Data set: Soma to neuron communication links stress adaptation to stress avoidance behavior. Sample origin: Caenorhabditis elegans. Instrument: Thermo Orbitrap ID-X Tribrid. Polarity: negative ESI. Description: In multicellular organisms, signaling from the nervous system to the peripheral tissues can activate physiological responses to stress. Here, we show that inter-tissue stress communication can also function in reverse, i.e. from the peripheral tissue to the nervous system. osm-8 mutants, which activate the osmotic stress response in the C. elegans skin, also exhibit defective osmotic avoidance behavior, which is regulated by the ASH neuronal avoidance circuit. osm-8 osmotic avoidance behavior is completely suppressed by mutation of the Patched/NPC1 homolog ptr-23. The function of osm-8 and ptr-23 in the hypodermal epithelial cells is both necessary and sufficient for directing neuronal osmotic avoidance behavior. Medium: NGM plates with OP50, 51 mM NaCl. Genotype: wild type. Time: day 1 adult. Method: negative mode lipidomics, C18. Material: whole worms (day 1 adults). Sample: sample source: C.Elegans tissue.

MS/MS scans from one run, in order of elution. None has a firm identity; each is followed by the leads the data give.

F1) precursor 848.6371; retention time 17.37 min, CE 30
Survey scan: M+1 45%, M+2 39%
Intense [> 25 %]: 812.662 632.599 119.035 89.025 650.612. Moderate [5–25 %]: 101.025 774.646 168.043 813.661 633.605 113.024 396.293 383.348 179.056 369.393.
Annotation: Likely the lipid HexCer 41:1;O3 (C47H91NO9, [M+Cl]-).
Annotated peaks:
  m/z 89.025 C3H5O3-
  m/z 101.025 C4H5O3-
  m/z 113.024 C5H5O3-
  m/z 119.035 C4H7O4-
  m/z 168.043 C5H11ClNO3-
  m/z 179.056 C6H11O6-
  m/z 632.599 C41H78NO3-
  m/z 774.646 C44H88NO9- (loss of C3H3Cl)
  m/z 812.662 C47H90NO9- (loss of HCl)

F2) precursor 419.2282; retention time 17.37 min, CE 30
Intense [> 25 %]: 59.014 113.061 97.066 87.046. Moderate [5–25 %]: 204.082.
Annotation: Composition C20H35O9-; not identified further. This scan alone may not settle the call. The spectrum may be mixed.
Annotated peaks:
  m/z 59.014 C2H3O2-
  m/z 87.046 C4H7O2-
  m/z 97.066 C6H9O-
  m/z 113.061 C6H9O2-

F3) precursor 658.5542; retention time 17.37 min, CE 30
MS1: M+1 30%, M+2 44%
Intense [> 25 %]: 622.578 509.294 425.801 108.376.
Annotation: Composition C39H77ClNO4-; not identified further. Another ion of the same compound would help confirm this. Some main peaks are unassigned, so the spectrum may be mixed.

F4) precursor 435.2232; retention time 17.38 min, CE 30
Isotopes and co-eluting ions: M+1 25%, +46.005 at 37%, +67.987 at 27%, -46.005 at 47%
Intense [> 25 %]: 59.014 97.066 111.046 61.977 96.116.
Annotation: Ion formula probably C20H35O10-. This scan alone may not settle the call.
Annotated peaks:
  m/z 59.014 C2H3O2-
  m/z 97.066 C6H9O-
  m/z 111.046 C6H7O2-

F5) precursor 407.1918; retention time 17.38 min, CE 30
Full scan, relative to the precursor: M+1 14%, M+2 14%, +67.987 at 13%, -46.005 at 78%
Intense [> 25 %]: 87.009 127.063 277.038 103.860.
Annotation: Ion formula probably C18H31O10-.

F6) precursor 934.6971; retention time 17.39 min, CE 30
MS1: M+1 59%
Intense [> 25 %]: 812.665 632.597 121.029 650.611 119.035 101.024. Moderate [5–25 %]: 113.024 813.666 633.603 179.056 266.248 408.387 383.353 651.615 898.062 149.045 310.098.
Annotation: Ion formula probably C54H96NO11-.
Annotated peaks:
  m/z 101.024 C4H5O3-
  m/z 113.024 C5H5O3-
  m/z 119.035 C4H7O4-
  m/z 121.029 C7H5O2-
  m/z 149.045 C5H9O5-
  m/z 179.056 C6H11O6-
  m/z 266.248 C17H32NO-
  m/z 383.353 C24H47O3-
  m/z 632.597 C41H78NO3-
  m/z 650.611 C41H80NO4-

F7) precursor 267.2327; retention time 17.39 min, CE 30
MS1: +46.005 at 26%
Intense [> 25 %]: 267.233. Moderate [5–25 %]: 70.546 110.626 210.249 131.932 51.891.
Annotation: Ion formula probably C17H31O2-. Possibly formed in the source.

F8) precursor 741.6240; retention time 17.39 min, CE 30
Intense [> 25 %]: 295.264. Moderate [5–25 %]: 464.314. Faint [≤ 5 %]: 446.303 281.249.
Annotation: Ion formula probably C44H85O8-. Another ion of the same compound would help confirm this. The spectrum may be mixed.
Annotated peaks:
  m/z 295.264 C19H35O2-

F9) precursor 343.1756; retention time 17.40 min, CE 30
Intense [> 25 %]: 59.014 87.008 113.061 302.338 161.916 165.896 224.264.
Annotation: Ion formula probably C17H27O7-. The spectrum may be mixed.
Annotated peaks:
  m/z 59.014 C2H3O2-
  m/z 87.008 C3H3O3-
  m/z 113.061 C6H9O2-

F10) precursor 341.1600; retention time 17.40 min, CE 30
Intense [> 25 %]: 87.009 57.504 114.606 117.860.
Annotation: Ion formula probably C17H25O7-. This scan alone may not settle the call. Some main peaks are unassigned, so the spectrum may be mixed. The spectrum may be mixed.

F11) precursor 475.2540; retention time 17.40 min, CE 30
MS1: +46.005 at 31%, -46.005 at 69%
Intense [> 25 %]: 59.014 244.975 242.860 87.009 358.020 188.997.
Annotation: Ion formula probably C23H39O10-. This scan alone may not settle the call.
Annotated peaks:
  m/z 59.014 C2H3O2-
  m/z 87.009 C3H3O3-

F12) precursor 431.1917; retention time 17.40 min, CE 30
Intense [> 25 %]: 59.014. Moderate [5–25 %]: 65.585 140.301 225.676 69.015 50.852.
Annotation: Composition C20H31O10-; not identified further. This scan alone may not settle the call. Some main peaks are unassigned, so the spectrum may be mixed. The spectrum may be mixed.

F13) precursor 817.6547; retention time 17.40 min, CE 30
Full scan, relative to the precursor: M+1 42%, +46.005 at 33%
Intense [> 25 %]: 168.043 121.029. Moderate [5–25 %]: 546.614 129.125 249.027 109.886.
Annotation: Ion formula probably C50H89O8-. This scan alone may not settle the call.
Annotated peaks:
  m/z 121.029 C7H5O2-
  m/z 168.043 C8H8O4-•

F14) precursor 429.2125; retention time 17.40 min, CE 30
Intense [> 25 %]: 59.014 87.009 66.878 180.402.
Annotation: Ion formula probably C21H33O9-. The spectrum may be mixed.
Annotated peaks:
  m/z 59.014 C2H3O2-
  m/z 87.009 C3H3O3-

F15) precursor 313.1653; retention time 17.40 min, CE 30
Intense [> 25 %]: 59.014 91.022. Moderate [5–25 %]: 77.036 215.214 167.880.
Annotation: Ion formula probably C16H25O6-. The spectrum may be mixed.

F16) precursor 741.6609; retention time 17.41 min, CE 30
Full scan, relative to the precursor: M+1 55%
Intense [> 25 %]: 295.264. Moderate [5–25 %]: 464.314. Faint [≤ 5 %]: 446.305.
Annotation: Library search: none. Tentative formulas, best first: C45H89O7-, score 0.79.

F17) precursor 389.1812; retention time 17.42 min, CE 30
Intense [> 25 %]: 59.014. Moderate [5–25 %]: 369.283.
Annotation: Ion formula probably C18H29O9-. The spectrum may be mixed.
Annotated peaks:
  m/z 59.014 C2H3O2-

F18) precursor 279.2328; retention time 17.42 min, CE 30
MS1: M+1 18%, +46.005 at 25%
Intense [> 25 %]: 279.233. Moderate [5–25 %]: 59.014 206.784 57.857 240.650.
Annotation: Ion formula probably C18H31O2-. Another ion of the same compound would help confirm this.

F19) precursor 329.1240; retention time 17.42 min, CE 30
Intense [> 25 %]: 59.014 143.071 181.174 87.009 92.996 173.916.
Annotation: Ion formula probably C15H21O8-. This scan alone may not settle the call. The spectrum may be mixed.
Annotated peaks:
  m/z 59.014 C2H3O2-
  m/z 87.009 C3H3O3-
  m/z 143.071 C7H11O3- (loss of C8H10O5)
